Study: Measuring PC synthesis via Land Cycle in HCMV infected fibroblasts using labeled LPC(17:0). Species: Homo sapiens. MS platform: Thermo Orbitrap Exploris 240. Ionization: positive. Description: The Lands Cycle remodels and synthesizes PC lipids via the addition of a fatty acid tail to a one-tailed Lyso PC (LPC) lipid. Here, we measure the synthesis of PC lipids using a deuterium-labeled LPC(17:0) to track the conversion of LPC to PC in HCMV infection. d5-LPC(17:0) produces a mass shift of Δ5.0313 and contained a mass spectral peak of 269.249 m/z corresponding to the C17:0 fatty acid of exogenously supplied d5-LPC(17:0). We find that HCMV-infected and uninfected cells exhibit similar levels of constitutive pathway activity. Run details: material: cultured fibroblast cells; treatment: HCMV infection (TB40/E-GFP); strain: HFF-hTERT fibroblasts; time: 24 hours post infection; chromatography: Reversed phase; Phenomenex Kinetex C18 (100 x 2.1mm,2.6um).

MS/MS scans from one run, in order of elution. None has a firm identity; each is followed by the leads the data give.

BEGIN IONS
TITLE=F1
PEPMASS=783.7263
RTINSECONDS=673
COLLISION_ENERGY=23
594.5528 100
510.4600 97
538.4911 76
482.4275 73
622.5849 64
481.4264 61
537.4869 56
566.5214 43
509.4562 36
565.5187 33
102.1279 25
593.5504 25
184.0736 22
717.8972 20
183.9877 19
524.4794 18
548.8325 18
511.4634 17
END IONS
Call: Ion formula probably C48H96NO6+. The selected precursor is its M+1 isotope peak.

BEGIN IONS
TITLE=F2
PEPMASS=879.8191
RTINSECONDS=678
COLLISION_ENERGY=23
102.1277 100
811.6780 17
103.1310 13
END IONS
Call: Ion formula C55H108NO6+; adduct and structure open. Class: Glycerolipids. The selected precursor is its M+1 isotope peak.

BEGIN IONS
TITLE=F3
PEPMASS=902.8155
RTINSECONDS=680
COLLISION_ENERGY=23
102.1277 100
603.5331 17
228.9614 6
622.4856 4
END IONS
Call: Ion formula C57H108NO6+; adduct and structure open. Class: Glycerolipids. A better scan would help confirm this.
Peak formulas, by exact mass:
- 603.5331: C39H71O4+

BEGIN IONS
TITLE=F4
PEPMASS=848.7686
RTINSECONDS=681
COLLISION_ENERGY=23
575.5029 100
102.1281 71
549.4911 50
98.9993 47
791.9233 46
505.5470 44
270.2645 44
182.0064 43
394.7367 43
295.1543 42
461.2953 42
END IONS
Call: Ion formula probably C53H102NO6+.

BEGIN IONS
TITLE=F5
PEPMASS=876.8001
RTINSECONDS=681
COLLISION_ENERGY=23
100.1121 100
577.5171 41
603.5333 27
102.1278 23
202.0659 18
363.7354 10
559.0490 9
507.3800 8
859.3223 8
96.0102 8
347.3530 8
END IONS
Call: Ion formula probably C55H106NO6+. Class: Glycerolipids.
Peak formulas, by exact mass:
- 577.5171: C37H69O4+
- 603.5333: C39H71O4+

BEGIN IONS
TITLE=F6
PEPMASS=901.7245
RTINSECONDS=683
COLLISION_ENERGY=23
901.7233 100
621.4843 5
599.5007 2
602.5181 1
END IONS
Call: Ion formula probably C57H98NaO6+.
Peak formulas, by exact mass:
- 599.5007: C37H68NaO4+
- 621.4843: C39H66NaO4+
- 901.7233: precursor

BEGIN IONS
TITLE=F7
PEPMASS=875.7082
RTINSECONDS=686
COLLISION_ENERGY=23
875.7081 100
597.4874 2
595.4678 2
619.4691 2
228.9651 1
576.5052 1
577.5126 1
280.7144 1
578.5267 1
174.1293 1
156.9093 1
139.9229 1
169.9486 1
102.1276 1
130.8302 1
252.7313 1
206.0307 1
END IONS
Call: Ion formula probably C55H96NaO6+. A better scan would help confirm this.

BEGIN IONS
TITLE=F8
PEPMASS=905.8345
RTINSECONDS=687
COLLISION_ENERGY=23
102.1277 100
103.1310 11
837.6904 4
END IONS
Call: Ion formula C57H110NO6+; adduct and structure open. The selected precursor is its M+1 isotope peak.

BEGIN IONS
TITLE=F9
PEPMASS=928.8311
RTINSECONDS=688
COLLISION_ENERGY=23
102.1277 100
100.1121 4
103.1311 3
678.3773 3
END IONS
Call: Ion formula probably C59H110NO6+. Class: Glycerolipids.

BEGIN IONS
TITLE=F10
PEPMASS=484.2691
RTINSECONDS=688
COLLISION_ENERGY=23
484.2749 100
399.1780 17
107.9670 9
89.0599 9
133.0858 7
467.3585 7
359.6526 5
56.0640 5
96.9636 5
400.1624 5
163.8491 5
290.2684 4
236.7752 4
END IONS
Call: No formula scored well. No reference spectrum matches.

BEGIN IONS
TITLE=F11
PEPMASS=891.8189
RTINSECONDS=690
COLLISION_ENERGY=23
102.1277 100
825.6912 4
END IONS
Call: Ion formula C56H108NO6+; adduct and structure open. The selected precursor is its M+1 isotope peak.

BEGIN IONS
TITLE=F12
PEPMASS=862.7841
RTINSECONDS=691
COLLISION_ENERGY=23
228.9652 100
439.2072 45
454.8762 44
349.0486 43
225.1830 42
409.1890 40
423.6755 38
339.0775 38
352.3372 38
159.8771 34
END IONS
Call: Ion formula probably C54H104NO6+. A better scan would help confirm this. Some main peaks are unassigned, so the spectrum may be mixed.

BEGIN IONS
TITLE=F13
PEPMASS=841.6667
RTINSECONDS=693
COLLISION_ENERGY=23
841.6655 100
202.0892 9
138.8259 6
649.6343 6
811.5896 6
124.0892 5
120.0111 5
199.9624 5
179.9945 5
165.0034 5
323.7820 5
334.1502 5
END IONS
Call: Ion formula C51H94KO6+; adduct and structure open. Another ion of the same compound would help confirm this.

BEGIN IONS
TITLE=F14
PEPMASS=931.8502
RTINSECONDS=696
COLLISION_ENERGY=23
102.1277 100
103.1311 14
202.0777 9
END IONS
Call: Ion formula C59H112NO6+; adduct and structure open. The selected precursor is its M+1 isotope peak.

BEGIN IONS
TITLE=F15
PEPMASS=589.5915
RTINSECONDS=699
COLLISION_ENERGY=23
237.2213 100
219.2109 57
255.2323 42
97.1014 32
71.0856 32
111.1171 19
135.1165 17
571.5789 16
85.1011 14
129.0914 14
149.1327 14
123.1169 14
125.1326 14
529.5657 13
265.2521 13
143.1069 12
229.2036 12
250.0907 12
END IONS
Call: Ion formula probably C40H77O2+.
Peak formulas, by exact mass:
- 71.0856: C5H11+
- 85.1011: C6H13+
- 97.1014: C7H13+
- 111.1171: C8H15+
- 123.1169: C9H15+
- 125.1326: C9H17+
- 129.0914: C7H13O2+
- 135.1165: C10H15+
- 143.1069: C8H15O2+
- 149.1327: C11H17+
- 219.2109: C16H27+
- 237.2213: C16H29O+
- 255.2323: C16H31O2+
- 265.2521: C18H33O+

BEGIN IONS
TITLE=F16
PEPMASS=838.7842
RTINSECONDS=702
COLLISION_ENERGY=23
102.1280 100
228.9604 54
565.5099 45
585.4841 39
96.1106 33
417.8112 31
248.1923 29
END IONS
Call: Ion formula probably C52H104NO6+.

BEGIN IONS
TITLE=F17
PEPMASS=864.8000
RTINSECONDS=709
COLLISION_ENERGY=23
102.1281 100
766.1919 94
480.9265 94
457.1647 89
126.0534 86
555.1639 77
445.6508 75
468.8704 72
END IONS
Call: Ion formula probably C54H106NO6+. Some main peaks are unassigned, so the spectrum may be mixed.

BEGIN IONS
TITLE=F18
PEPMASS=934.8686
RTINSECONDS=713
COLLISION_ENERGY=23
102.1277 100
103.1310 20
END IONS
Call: Ion formula probably C59H114NO6+. The selected precursor is its M+2 isotope peak.

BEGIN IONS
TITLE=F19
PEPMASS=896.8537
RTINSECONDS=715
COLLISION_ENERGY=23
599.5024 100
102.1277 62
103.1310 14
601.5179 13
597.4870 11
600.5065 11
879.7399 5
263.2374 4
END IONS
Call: Ion formula probably C56H112NO6+. The selected precursor is its M+2 isotope peak.

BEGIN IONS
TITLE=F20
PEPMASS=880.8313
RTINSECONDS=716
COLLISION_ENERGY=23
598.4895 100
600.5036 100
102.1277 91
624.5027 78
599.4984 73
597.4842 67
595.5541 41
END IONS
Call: Ion formula probably C55H110NO6+.

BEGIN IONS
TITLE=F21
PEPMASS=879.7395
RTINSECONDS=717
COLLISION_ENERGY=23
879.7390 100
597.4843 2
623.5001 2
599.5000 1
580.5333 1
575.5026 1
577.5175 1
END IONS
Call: Ion formula probably C55H100NaO6+. A better scan would help confirm this.
Peak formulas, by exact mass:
- 597.4843: C37H66NaO4+
- 599.5000: C37H68NaO4+
- 623.5001: C39H68NaO4+
- 879.7390: precursor

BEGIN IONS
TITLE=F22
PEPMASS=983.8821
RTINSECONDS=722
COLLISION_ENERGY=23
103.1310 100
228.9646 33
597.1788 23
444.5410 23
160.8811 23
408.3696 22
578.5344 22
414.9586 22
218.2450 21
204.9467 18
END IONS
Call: Ion formula probably C63H116NO6+. The selected precursor is its M+1 isotope peak.

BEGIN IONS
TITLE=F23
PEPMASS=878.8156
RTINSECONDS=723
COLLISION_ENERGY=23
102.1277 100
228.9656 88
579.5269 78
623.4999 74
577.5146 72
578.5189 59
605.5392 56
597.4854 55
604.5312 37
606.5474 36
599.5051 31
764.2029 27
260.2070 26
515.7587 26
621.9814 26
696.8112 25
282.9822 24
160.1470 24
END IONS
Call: Ion formula C55H108NO6+; adduct and structure open.

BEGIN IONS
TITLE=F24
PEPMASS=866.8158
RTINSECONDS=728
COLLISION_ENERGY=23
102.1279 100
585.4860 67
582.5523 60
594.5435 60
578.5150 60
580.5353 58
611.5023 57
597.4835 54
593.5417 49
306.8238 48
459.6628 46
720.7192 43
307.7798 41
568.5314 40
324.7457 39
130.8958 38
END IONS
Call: Ion formula probably C54H108NO6+. Some main peaks are unassigned, so the spectrum may be mixed.

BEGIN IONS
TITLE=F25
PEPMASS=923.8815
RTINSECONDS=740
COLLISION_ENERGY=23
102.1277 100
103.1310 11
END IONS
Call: Ion formula probably C58H116NO6+. The selected precursor is its M+1 isotope peak.
